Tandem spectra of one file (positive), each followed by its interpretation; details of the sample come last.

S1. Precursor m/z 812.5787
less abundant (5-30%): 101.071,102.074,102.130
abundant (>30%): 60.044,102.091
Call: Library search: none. Formula: undetermined. Small ions: 101.071 C4H9N2O+, 60.044 C2H6NO+. Eluted at 8.1 min.

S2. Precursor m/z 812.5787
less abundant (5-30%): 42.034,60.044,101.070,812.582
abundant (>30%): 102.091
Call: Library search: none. Formula: undetermined. Small ions: 102.091 C5H12NO+, 101.070 C4H9N2O+, 60.044 C2H6NO+, 42.034 C2H4N+. Eluted at 8.2 min.

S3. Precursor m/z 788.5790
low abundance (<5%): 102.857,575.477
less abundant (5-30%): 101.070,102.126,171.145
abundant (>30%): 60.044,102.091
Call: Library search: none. Formula: undetermined. Small ions: 102.126 C6H16N+, 102.091 C5H12NO+, 101.070 C4H9N2O+, 60.044 C2H6NO+. Eluted at 8.2 min.

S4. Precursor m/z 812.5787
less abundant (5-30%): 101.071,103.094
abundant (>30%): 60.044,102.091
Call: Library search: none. Formula: undetermined. Small ions: 101.071 C4H9N2O+, 60.044 C2H6NO+. Eluted at 8.2 min.

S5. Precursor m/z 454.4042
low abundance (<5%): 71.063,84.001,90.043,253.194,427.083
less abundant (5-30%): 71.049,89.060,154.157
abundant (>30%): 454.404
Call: Ion formula probably C31H52NO+. This scan alone may not settle the call. Eluted at 8.0 min.

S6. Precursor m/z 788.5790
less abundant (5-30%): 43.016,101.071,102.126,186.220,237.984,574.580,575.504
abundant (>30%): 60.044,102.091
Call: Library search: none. Formula: undetermined. Small ions: 101.071 C4H9N2O+, 60.044 C2H6NO+. Eluted at 8.1 min.

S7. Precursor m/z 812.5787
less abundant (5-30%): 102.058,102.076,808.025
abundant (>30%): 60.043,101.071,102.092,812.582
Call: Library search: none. Formula: undetermined. Small ions: 102.092 C5H12NO+, 101.071 C4H9N2O+, 60.043 C2H6NO+. Eluted at 8.2 min.

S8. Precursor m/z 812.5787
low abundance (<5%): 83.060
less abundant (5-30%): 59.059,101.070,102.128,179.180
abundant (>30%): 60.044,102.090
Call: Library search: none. Formula: undetermined. Small ions: 102.128 C6H16N+, 101.070 C4H9N2O+, 60.044 C2H6NO+, 59.059 C2H7N2+. Eluted at 8.1 min.

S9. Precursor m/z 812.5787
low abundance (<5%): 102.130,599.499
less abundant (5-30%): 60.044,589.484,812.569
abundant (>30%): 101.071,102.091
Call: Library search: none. Formula: undetermined. Small ions: 101.071 C4H9N2O+, 60.044 C2H6NO+. Eluted at 8.0 min.

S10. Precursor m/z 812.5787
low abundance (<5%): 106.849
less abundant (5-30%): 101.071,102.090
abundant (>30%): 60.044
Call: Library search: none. Formula: undetermined. Small ions: 101.071 C4H9N2O+, 60.044 C2H6NO+. Eluted at 8.0 min.

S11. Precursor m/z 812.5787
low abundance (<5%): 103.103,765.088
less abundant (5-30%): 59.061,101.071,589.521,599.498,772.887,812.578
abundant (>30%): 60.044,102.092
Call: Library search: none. Formula: undetermined. Small ions: 102.092 C5H12NO+, 101.071 C4H9N2O+, 60.044 C2H6NO+, 59.061 C2H7N2+. Eluted at 8.1 min.

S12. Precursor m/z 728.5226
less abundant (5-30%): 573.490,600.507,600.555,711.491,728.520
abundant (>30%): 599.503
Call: Likely the lipid PA 37:4 (C40H71O8P, [M+NH4]+). This scan alone may not settle the call. Eluted at 8.0 min.

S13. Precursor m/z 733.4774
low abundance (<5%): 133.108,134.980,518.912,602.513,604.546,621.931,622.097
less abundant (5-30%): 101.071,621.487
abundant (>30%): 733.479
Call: Ion formula probably C40H71NaO8P+. This ion alone may not settle the call. Eluted at 8.1 min.

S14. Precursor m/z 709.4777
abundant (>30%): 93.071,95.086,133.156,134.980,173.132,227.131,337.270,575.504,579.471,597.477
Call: Fragments: 575.504 C37H67O4+, 95.086 C7H11+. Tentatively CCCCCC=CCC=CCCCCCCCC(=O)OC(COC(=O)CCCCCCCCCCCCCCC)COP(=O)(O)OC or a related isomer (C38H71O8P, [M+Na]+). Eluted at 8.1 min.
Candidates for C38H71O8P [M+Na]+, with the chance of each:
  CCCCCC=CCC=CCCCCCCCC(=O)OC(COC(=O)CCCCCCCCCCCCCCC)COP(=O)(O)OC (0.14)
  CCCCC=CCC=CCCCCCCCC(=O)OC(COC(=O)CCCCCCCCCCCCCCCC)COP(=O)(O)OC (0.08)
  CCCCC=CCCCCCCCCCC(=O)OC(COC(=O)CCCCCCCCCC=CCCCCCC)COP(=O)(O)OC (0.07)
  CCCC=CCCCCCCCC(=O)OCC(COP(=O)(O)OC)OC(=O)CCCCCCCCCC=CCCCCCCCCC (0.05)
  CCCCCCC=CCC=CCCCCCCCC(=O)OC(COC(=O)CCCCCCCCCCCCCC)COP(=O)(O)OC (0.05)
  other (0.61)

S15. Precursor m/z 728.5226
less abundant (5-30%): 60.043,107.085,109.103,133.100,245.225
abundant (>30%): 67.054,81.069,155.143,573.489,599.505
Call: Fragment formulas: 599.505 C39H67O4+, 67.054 C5H7+. Likely the lipid PA 37:4 (C40H71O8P, [M+NH4]+). Eluted at 8.0 min.

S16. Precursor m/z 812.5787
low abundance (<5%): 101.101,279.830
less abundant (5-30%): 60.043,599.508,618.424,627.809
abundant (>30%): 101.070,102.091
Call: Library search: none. Formula: undetermined. Small ions: 101.070 C4H9N2O+, 60.043 C2H6NO+. Eluted at 8.0 min.

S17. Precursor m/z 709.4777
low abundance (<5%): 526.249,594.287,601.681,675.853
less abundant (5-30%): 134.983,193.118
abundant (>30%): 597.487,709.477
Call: Ion formula probably C38H71NaO8P+. Eluted at 8.1 min.

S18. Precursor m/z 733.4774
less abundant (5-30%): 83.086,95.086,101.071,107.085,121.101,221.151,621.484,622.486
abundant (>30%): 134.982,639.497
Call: Assigned ions: 639.497 C39H68NaO5+, 134.982 CH5NaO4P+, 107.085 C8H11+. Ion formula probably C40H71NaO8P+. Eluted at 8.0 min.
Candidates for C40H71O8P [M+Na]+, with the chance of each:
  CCC=CCC=CCC=CCC=CCCC(=O)OC(COC(=O)CCCCCCCCCCCCCCCCCCC)COP(=O)(O)OC (0.38)
  other (0.62)

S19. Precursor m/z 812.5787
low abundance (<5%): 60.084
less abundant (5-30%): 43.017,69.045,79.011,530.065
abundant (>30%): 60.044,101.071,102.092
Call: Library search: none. Formula: undetermined. Small ions: 102.092 C5H12NO+, 101.071 C4H9N2O+, 69.045 C3H5N2+, 60.044 C2H6NO+. Eluted at 8.1 min.

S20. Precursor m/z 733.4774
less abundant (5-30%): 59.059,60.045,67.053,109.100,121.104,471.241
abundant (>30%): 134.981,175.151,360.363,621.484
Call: Ion formula probably C40H71NaO8P+. This scan alone may not settle the call. Eluted at 8.2 min.

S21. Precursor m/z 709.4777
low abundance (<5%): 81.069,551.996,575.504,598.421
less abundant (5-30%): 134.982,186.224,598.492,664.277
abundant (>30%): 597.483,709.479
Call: Assigned ions: 575.504 C37H67O4+, 134.982 CH5NaO4P+, 81.069 C6H9+. Likely CCCCCC=CCC=CCCCCCCCC(=O)OC(COC(=O)CCCCCCCCCCCCCCC)COP(=O)(O)OC or a close isomer (C38H71O8P, [M+Na]+). Eluted at 8.0 min.
Candidates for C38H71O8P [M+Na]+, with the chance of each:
  CCCCCC=CCC=CCCCCCCCC(=O)OC(COC(=O)CCCCCCCCCCCCCCC)COP(=O)(O)OC (0.38)
  other (0.62)

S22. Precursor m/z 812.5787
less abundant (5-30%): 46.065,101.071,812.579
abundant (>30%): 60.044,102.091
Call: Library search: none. Formula: undetermined. Small ions: 101.071 C4H9N2O+, 60.044 C2H6NO+, 46.065 C2H8N+. Eluted at 8.1 min.

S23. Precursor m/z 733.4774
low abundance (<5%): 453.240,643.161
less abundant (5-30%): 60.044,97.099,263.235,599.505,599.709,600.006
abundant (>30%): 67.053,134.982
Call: Peaks explained: 599.505 C39H67O4+, 453.240 C24H38O6P+, 134.982 CH5NaO4P+, 67.053 C5H7+. Ion formula probably C40H71NaO8P+. Eluted at 8.1 min.
Candidates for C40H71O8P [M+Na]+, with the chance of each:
  CCC=CCC=CCC=CCC=CCCC(=O)OC(COC(=O)CCCCCCCCCCCCCCCCCCC)COP(=O)(O)OC (0.35)
  CCCCC=CCCCCCCCC(=O)OCC(COP(=O)(O)OC)OC(=O)CCCCCCCCC=CCC=CCC=CCCCCC (0.06)
  CCCCCC=CCC=CCC=CCC=CCCCC(=O)OC(COC(=O)CCCCCCCCCCCCCCC)COP(=O)(O)CO (0.03)
  other (0.56)

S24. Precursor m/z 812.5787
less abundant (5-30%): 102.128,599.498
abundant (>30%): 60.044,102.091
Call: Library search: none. Formula: undetermined. Small ions: 102.128 C6H16N+, 102.091 C5H12NO+, 60.044 C2H6NO+. Eluted at 8.2 min.

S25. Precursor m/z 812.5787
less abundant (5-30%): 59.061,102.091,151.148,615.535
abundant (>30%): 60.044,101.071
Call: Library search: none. Formula: undetermined. Small ions: 151.148 C11H19+, 101.071 C4H9N2O+, 60.044 C2H6NO+. Eluted at 7.9 min.

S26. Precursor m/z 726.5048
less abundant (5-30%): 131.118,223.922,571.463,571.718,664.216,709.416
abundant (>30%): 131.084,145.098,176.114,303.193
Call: Ion formula probably C38H74NNaO8P+. This ion alone may not settle the call. Eluted at 8.1 min.

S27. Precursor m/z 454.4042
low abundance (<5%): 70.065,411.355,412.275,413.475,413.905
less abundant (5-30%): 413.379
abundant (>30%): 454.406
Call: Ion formula probably C31H52NO+. This scan alone may not settle the call. Eluted at 8.0 min.

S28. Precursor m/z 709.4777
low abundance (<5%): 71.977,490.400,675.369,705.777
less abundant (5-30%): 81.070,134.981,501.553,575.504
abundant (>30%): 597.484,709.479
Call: The ion is C38H71NaO8P+. This scan alone may not settle the call. Eluted at 8.0 min.

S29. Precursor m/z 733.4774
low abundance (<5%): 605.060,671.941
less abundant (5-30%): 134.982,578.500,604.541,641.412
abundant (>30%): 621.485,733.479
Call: Ion formula probably C40H71NaO8P+. This scan alone may not settle the call. Eluted at 8.2 min.

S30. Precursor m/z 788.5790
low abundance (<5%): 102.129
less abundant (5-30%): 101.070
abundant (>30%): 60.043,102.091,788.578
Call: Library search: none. Formula: undetermined. Small ions: 101.070 C4H9N2O+, 60.043 C2H6NO+. Eluted at 8.2 min.

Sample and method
Organism: Thapsia garganica
Preparation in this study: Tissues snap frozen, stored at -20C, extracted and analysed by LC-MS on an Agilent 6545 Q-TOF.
Study: Thapsia Chemical Defense
Tags: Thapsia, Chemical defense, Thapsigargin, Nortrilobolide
